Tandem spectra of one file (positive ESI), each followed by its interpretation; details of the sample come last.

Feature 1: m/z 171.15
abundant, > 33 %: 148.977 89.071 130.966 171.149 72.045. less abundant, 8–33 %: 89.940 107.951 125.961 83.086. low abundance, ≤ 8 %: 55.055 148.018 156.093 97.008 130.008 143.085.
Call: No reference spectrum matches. No formula scored well. Low-mass fragments fit 89.071 C3H9N2O+, 83.086 C6H11+, 72.045 C3H6NO+. It comes off at 181 s.

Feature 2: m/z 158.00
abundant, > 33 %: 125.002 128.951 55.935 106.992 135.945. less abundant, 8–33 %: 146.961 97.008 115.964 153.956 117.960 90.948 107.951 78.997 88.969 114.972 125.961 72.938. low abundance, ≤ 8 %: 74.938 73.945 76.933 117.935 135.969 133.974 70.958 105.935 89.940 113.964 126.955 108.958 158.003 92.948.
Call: Likely inorganic or metal-containing ion. (p = 0.80). It comes off at 176 s.

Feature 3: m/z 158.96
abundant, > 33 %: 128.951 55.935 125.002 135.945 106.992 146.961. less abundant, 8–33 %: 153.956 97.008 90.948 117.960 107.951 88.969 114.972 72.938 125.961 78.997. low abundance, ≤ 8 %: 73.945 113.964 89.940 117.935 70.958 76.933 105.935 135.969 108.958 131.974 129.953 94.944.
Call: Likely inorganic or metal-containing ion. (p = 0.80). It comes off at 181 s.

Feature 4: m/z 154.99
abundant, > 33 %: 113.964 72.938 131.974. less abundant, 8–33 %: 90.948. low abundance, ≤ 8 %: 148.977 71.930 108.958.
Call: Likely inorganic or metal-containing ion. (p = 0.80). It comes off at 179 s.

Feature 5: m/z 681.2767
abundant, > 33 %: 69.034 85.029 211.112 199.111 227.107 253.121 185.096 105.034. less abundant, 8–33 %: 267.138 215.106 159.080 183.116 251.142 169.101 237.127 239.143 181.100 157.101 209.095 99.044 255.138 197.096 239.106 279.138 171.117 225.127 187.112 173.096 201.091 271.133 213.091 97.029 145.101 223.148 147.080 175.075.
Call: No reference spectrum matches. No formula scored well. Low-mass fragments fit 171.117 C13H15+, 157.101 C12H13+, 99.044 C5H7O2+, 97.029 C5H5O2+, 85.029 C4H5O2+, 69.034 C4H5O+. It comes off at 178 s.

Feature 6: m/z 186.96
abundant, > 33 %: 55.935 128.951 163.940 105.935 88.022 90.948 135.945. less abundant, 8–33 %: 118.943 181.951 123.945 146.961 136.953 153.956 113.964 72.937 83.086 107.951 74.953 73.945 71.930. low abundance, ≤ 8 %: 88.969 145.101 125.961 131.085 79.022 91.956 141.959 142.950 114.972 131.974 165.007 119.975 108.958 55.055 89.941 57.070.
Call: Likely inorganic or metal-containing ion. (p = 0.80). It comes off at 176 s.

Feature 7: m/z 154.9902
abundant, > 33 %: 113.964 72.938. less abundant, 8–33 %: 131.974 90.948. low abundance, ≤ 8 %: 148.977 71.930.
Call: Likely inorganic or metal-containing ion. (p = 0.80). It comes off at 175 s.

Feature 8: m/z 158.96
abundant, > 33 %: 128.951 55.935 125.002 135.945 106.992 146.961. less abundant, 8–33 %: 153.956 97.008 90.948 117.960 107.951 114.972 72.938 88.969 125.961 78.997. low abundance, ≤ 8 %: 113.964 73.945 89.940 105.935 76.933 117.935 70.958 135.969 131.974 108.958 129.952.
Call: Likely inorganic or metal-containing ion. (p = 0.80). It comes off at 177 s.

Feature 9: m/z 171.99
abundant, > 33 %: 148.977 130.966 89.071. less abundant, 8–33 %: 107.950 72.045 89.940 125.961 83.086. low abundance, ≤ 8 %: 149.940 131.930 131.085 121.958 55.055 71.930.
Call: Likely inorganic or metal-containing ion. (p = 0.80). It comes off at 175 s.

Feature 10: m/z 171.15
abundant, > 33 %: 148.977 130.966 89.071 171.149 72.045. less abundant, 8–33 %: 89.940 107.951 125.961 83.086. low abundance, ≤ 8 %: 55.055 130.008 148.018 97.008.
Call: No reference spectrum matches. No formula scored well. Low-mass fragments fit 89.071 C3H9N2O+, 83.086 C6H11+, 72.045 C3H6NO+. It comes off at 177 s.

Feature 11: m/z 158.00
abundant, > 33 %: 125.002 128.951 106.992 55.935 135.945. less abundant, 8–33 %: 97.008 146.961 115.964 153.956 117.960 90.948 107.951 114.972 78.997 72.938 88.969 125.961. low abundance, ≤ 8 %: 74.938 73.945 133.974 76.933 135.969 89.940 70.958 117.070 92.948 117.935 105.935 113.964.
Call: Likely inorganic or metal-containing ion. (p = 0.80). It comes off at 184 s.

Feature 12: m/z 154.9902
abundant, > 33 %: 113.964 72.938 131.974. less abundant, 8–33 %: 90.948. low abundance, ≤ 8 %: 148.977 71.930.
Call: Likely inorganic or metal-containing ion. (p = 0.80). It comes off at 183 s.

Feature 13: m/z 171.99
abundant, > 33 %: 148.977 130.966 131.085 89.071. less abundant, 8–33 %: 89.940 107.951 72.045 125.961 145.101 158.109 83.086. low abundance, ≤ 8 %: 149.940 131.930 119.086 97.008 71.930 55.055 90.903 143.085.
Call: Likely inorganic or metal-containing ion. (p = 0.80). It comes off at 179 s.

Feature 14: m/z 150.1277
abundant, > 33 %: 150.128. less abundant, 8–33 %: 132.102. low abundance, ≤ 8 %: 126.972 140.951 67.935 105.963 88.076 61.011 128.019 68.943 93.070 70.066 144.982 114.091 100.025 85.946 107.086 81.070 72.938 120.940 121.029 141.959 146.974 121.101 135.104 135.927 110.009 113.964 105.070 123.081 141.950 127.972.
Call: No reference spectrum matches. No formula scored well. Low-mass fragments fit 107.086 C8H11+, 105.070 C8H9+, 93.070 C7H9+, 81.070 C6H9+, 70.066 C4H8N+. Possible markers: 70.066 (proline immonium). It comes off at 178 s.

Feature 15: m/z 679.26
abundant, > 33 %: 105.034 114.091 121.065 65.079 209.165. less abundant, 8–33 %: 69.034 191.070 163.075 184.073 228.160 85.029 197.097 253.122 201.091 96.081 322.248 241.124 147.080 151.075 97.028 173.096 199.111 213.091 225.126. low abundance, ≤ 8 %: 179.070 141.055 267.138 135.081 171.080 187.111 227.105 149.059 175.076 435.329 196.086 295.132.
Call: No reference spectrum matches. No formula scored well. Low-mass fragments fit 141.055 C7H9O3+, 135.081 C9H11O+, 121.065 C8H9O+, 114.091 C6H12NO+, 97.028 C5H5O2+, 96.081 C6H10N+, 85.029 C4H5O2+, 69.034 C4H5O+. It comes off at 182 s.

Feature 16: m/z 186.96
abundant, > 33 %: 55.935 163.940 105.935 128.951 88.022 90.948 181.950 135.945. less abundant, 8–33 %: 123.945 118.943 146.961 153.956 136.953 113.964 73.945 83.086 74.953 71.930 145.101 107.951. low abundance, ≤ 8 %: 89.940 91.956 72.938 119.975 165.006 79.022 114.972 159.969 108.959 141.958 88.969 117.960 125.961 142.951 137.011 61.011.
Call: Likely inorganic or metal-containing ion. (p = 0.80). It comes off at 181 s.

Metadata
Organism: Euphorbiaceae
Acquired on: Q-Exactive Plus
Preparation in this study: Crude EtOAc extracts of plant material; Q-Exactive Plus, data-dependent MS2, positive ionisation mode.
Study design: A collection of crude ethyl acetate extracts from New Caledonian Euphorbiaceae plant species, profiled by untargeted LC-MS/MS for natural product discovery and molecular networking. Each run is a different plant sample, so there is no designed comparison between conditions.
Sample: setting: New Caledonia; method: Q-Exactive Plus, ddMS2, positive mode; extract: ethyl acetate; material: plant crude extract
Dataset: New Caledonian Euphorbiaceae part1
